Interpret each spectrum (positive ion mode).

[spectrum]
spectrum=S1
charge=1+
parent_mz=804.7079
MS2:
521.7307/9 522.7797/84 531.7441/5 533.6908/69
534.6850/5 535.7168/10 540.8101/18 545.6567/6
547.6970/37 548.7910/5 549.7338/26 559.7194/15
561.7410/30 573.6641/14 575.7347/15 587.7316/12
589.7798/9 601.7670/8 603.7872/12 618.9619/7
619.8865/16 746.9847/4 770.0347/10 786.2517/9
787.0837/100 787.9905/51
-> Composition C50H94NO6+; not identified further. A better scan would help confirm this. Elutes at 68.7 min.

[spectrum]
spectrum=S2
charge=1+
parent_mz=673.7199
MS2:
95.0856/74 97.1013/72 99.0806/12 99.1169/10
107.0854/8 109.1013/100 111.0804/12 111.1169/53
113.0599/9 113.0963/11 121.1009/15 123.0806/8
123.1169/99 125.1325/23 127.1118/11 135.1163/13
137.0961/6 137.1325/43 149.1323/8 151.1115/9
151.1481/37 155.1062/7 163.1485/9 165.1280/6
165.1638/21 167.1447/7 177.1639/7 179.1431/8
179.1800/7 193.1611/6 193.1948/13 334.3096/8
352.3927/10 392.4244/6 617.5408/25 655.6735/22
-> Candidate ion formulas, none certain: C47H93O+ (score 0.60, explains 88%). Top candidate: [M+H]+ of C47H92O. If C47H93O+: fragments: 193.1948 C14H25+, 179.1800 C13H23+, 177.1639 C13H21+, 165.1638 C12H21+, 163.1485 C12H19+, 151.1481 C11H19+, 149.1323 C11H17+, 137.1325 C10H17+, 135.1163 C10H15+, 127.1118 C8H15O+, 125.1325 C9H17+, 123.1169 C9H15+, 121.1009 C9H13+, 113.0963 C7H13O+, 111.1169 C8H15+, 111.0804 C7H11O+, 109.1013 C8H13+, 107.0854 C8H11+, 99.1169 C7H15+, 99.0806 C6H11O+, 97.1013 C7H13+, 95.0856 C7H11+. Elutes at 68.7 min.

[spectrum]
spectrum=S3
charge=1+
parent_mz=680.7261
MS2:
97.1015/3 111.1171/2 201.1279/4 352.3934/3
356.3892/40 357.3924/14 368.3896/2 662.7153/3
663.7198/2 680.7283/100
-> Reads as inorganic or metal-containing ion. A better scan would help confirm this. Confidence 0.77. Elutes at 68.9 min.

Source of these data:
Organism or sample type: Homo sapiens
Acquired on: LTQ Orbitrap Velos
Time: 12 h
Method: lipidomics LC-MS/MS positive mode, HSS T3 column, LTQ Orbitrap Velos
Material: primary human airway epithelial cells
Treatment: icMERS-CoV infection
Data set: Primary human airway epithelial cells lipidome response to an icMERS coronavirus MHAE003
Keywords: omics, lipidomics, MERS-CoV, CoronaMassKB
